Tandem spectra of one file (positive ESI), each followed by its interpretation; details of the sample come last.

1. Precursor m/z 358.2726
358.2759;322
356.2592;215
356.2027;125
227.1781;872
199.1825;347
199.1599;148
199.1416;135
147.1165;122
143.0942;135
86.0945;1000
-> The ion is C18H36N3O4+. A better scan would help confirm this. tR 3.3 min.

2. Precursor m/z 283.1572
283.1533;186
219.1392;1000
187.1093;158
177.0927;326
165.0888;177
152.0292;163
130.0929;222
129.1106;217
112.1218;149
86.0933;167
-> The ion is C15H23O5+. A better scan would help confirm this. Some main peaks are unassigned, so the spectrum may be mixed. tR 3.3 min.

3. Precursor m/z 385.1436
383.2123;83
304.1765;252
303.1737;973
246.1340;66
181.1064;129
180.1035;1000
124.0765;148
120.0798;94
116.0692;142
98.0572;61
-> Tentative composition C17H25N2O6S+. A better scan would help confirm this. tR 3.3 min.
Peak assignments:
  120.0798 = C8H10N+
  124.0765 = C7H10NO+
  180.1035 = C10H14NO2+
  303.1737 = C17H23N2O3+

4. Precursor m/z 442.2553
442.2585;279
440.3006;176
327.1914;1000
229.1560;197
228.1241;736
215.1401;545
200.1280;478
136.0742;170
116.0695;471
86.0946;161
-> [M+H]+ of C21H35N3O7; a weak lead is COC(=O)CCC(=O)NC(CC(C)C)C(=O)NC(C(=O)N1CCCC1C(=O)O)C(C)C or something close to it. Class: Carboxylic acids and derivatives. tR 3.4 min.
Peak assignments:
  116.0695 = C5H10NO2+
  200.1280 = C10H18NO3+
  215.1401 = C10H19N2O3+
  228.1241 = C11H18NO4+
  229.1560 = C11H21N2O3+
  327.1914 = C16H27N2O5+
  442.2585 = precursor
Candidates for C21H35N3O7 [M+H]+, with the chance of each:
  COC(=O)CCC(=O)NC(CC(C)C)C(=O)NC(C(=O)N1CCCC1C(=O)O)C(C)C (11%)
  CC(C)CC(NC(=O)CCCC(=O)O)C(=O)NC(C(=O)N1CCCC1C(=O)O)C(C)C (in silico) (3%)
  something else (86%)

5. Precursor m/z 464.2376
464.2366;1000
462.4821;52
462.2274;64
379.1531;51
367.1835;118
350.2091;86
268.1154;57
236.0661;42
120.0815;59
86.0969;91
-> [M+Na]+ of C21H35N3O7; a weak lead is COC(=O)CCC(=O)NC(CC(C)C)C(=O)NC(C(=O)N1CCCC1C(=O)O)C(C)C or something close to it. Class: Carboxylic acids and derivatives. Another ion of the same compound would help confirm this. tR 3.4 min.
Peak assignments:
  86.0969 = C5H12N+
  120.0815 = C8H10N+
  464.2366 = precursor

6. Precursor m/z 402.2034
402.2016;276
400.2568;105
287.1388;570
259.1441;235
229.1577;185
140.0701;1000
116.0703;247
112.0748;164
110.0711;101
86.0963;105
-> Tentative composition C21H28N3O5+. tR 3.4 min.
Peak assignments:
  86.0963 = C5H12N+
  110.0711 = C5H8N3+
  112.0748 = C6H10NO+
  116.0703 = C5H10NO2+
  140.0701 = C7H10NO2+
  259.1441 = C15H19N2O2+
  287.1388 = C16H19N2O3+
  402.2016 = precursor
Candidates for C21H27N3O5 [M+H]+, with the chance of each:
  CC(=O)N1CCCC1C(=O)NC(Cc1ccccc1)C(=O)N1CCCC1C(=O)O (in silico) (11%)
  something else (89%)

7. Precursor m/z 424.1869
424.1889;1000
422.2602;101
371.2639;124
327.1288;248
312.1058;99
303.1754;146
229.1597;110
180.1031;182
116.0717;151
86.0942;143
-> The ion is C21H27N3NaO5+. Another ion of the same compound would help confirm this. tR 3.4 min.

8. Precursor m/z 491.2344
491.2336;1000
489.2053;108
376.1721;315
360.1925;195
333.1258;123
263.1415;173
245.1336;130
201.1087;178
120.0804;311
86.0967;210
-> Tentative composition C24H35N4O5S+. A better scan would help confirm this. tR 3.4 min.
Peak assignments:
  86.0967 = C5H12N+
  120.0804 = C8H10N+
  491.2336 = precursor

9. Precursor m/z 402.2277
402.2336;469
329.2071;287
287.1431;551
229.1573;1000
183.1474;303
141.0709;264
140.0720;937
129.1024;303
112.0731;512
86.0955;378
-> Small ions: 141.0709 C11H9+, 140.0720 C7H10NO2+, 86.0955 C5H12N+. Commonly read as 86.0955 (leucine or isoleucine immonium), though other structures fit. tR 3.4 min.

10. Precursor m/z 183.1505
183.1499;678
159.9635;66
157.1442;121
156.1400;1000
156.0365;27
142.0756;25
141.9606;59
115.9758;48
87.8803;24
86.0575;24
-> Ion C10H19N2O+, likely [M+H]+ of C10H18N2O; structure open. A better scan would help confirm this. tR 3.5 min.
Peak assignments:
  156.1400 = C9H18NO+
  183.1499 = precursor

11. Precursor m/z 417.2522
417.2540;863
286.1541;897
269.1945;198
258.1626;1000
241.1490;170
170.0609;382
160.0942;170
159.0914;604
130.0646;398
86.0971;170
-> Tentative composition C22H33N4O4+. A better scan would help confirm this. tR 3.5 min.
Peak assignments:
  86.0971 = C5H12N+
  130.0646 = C9H8N+
  159.0914 = C10H11N2+
  170.0609 = C11H8NO+
  286.1541 = C16H20N3O2+
  417.2540 = precursor
Candidates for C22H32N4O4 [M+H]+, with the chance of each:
  CC(C)CC(NC(=O)C(NC(=O)C(N)Cc1c[nH]c2ccccc12)C(C)C)C(=O)O (10%)
  CCC(C)C(NC(=O)C(Cc1c[nH]c2ccccc12)NC(=O)C(N)C(C)C)C(=O)O (8%)
  CCC(C)C(NC(=O)C(NC(=O)C(N)Cc1c[nH]c2ccccc12)C(C)C)C(=O)O (5%)
  CC(C)CC(NC(=O)C(Cc1c[nH]c2ccccc12)NC(=O)C(N)C(C)C)C(=O)O (4%)
  something else (73%)

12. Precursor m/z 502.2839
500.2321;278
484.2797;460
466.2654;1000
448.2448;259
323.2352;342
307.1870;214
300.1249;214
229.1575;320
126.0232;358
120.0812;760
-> Tentative composition C25H44NO7S+. tR 3.5 min.
Peak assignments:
  120.0812 = C8H10N+
  126.0232 = C2H8NO3S+
  229.1575 = C16H21O+
  300.1249 = C14H22NO4S+
  323.2352 = C23H31O+
  466.2654 = C25H40NO5S+

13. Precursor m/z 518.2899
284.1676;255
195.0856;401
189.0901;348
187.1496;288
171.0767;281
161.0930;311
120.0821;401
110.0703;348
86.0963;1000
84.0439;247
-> Small ions: 86.0963 C5H12N+. Commonly read as 86.0963 (leucine or isoleucine immonium), though other structures fit. tR 3.5 min.

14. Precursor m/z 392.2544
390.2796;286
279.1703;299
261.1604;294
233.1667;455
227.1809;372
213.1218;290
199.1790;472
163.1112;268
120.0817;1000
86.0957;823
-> [M+H]+ of C21H33N3O4; a weak lead is Phe-Ile-Leu, CCC(C)C(NC(=O)C(N)Cc1ccccc1)C(=O)NC(CC(C)C)C(=O)O or something close to it. A better scan would help confirm this. tR 3.6 min.
Peak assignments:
  86.0957 = C5H12N+
  120.0817 = C8H10N+
  163.1112 = C11H15O+
  199.1790 = C11H23N2O+
  213.1218 = C10H17N2O3+
  227.1809 = C17H23+
  233.1667 = C14H21N2O+
  261.1604 = C15H21N2O2+
  279.1703 = C15H23N2O3+

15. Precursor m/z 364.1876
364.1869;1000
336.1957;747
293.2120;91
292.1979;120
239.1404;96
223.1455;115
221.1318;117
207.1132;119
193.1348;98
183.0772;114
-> The ion is C18H26N3O5+. A better scan would help confirm this. tR 3.6 min.
Peak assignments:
  183.0772 = C8H11N2O3+
  193.1348 = C11H17N2O+
  207.1132 = C11H15N2O2+
  221.1318 = C17H17+
  223.1455 = C12H19N2O2+
  239.1404 = C12H19N2O3+
  336.1957 = C17H26N3O4+
  364.1869 = precursor

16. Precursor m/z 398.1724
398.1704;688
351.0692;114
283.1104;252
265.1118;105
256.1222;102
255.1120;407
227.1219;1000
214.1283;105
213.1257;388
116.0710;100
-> Ion C21H24N3O5+, likely [M+H]+ of C21H23N3O5; structure open. A better scan would help confirm this. tR 3.6 min.
Peak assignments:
  116.0710 = C5H10NO2+
  255.1120 = C15H15N2O2+
  398.1704 = precursor
Candidates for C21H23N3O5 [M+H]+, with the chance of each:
  O=C(Cc1c[nH]c2ccccc12)C(=O)N1CCCC1C(=O)N1CCCC1C(=O)O (in silico) (15%)
  something else (85%)

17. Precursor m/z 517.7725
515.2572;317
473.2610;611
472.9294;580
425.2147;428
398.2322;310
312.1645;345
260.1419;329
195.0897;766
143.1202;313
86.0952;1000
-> Small ions: 86.0952 C5H12N+. Commonly read as 86.0952 (leucine or isoleucine immonium), though other structures fit. tR 3.6 min.

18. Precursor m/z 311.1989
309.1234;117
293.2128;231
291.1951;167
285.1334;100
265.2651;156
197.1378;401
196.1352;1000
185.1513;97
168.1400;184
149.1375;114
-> Tentative composition C16H27N2O4+. A better scan would help confirm this. tR 3.6 min.

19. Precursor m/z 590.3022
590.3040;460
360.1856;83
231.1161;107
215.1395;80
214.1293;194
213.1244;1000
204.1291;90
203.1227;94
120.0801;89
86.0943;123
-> Ion C29H44N5O6S+, likely [M+H]+ of C29H43N5O6S; structure open. Class: Polypeptides. A better scan would help confirm this. tR 3.6 min.
Peak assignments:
  120.0801 = C8H10N+
  203.1227 = C9H19N2OS+
  204.1291 = C7H18N5S+
  213.1244 = C10H17N2O3+
  215.1395 = C10H19N2O3+
  590.3040 = precursor
Candidates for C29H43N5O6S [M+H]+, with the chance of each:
  CSCCC(NC(=O)C(N)C(C)C)C(=O)NC(Cc1ccccc1)C(=O)N1CCCC1C(=O)N1CCCC1C(=O)O (in silico) (18%)
  something else (82%)

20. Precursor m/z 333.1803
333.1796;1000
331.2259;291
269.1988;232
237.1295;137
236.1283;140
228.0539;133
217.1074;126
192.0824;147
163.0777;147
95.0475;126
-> Tentative composition C16H26N2NaO4+. A better scan would help confirm this. tR 3.6 min.

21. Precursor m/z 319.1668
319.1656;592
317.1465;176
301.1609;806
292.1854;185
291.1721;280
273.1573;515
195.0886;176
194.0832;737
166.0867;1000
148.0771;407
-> Tentative composition C17H23N2O4+. A better scan would help confirm this. tR 3.7 min.

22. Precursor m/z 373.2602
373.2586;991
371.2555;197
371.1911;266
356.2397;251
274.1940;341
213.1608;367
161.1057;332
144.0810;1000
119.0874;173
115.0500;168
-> Ion C21H33N4O2+, likely [M+H]+ of C21H32N4O2; structure open. Class: Carboxylic acids and derivatives. A better scan would help confirm this. tR 3.7 min.
Peak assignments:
  115.0500 = C4H7N2O2+
  119.0874 = C9H11+
  144.0810 = C10H10N+
  213.1608 = C11H21N2O2+
  274.1940 = C16H24N3O+
  373.2586 = precursor

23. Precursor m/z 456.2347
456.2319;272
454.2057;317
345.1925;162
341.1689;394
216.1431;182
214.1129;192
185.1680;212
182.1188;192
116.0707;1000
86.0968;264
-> Small ions: 116.0707 C5H10NO2+, 86.0968 C5H12N+. Commonly read as 86.0968 (leucine or isoleucine immonium), though other structures fit. tR 3.7 min.

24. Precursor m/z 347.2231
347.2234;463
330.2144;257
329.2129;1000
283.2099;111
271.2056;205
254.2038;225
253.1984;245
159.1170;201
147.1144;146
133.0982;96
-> Tentative composition C21H31O4+. A better scan would help confirm this. tR 3.7 min.
Peak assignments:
  159.1170 = C12H15+
  271.2056 = C19H27O+
  329.2129 = C21H29O3+
  347.2234 = precursor
Candidates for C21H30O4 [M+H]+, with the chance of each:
  CC12CCC3C(C1CCC2=O)C1(CC2CC(=O)CCC23C)OCCO1 (8%)
  CC12CCC3C(CC=C4CC(OCC(=O)O)CCC43C)C1CCC2=O (4%)
  something else (88%)

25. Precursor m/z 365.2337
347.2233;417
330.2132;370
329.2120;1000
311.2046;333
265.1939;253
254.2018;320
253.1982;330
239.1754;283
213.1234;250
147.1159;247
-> The ion is C21H33O5+. tR 3.7 min.

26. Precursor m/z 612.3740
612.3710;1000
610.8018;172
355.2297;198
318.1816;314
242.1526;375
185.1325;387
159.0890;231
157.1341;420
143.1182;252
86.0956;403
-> Ion C28H50N7O8+, likely [M+H]+ of C28H49N7O8; structure open. A better scan would help confirm this. tR 3.7 min.
Peak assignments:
  86.0956 = C5H12N+
  143.1182 = C7H15N2O+
  157.1341 = C8H17N2O+
  159.0890 = C5H11N4O2+
  185.1325 = C14H17+
  318.1816 = C17H24N3O3+
  612.3710 = precursor

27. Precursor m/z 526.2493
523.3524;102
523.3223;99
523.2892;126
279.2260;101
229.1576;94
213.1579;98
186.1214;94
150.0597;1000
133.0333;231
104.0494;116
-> No annotation. tR 3.7 min.

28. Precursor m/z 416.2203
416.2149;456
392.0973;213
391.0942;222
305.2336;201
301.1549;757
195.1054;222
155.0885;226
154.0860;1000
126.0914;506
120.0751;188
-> Ion C22H30N3O5+, likely [M+H]+ of C22H29N3O5; structure open. A better scan would help confirm this. tR 3.8 min.
Peak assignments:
  126.0914 = C7H12NO+
  154.0860 = C8H12NO2+
  301.1549 = C17H21N2O3+
  416.2149 = precursor

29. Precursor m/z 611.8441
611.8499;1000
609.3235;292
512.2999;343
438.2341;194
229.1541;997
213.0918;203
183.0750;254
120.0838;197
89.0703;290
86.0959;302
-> Small ions: 89.0703 C3H9N2O+, 86.0959 C5H12N+. Commonly read as 86.0959 (leucine or isoleucine immonium), though other structures fit. tR 3.8 min.

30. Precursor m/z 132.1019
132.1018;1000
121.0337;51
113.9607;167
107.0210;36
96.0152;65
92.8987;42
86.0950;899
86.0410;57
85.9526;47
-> Ion C6H14NO2+, likely [M+H]+ of C6H13NO2; structure open. Class: Carboxylic acids and derivatives. A better scan would help confirm this. tR 3.8 min.
Peak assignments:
  86.0950 = C5H12N+
  132.1018 = precursor
Candidates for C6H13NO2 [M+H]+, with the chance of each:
  Isoleucine, CCC(C)C(N)C(=O)O (27%)
  Leucine, CC(C)CC(N)C(=O)O (4%)
  something else (69%)

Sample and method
Organism or sample type: Mus musculus
Instrument: maXis
Preparation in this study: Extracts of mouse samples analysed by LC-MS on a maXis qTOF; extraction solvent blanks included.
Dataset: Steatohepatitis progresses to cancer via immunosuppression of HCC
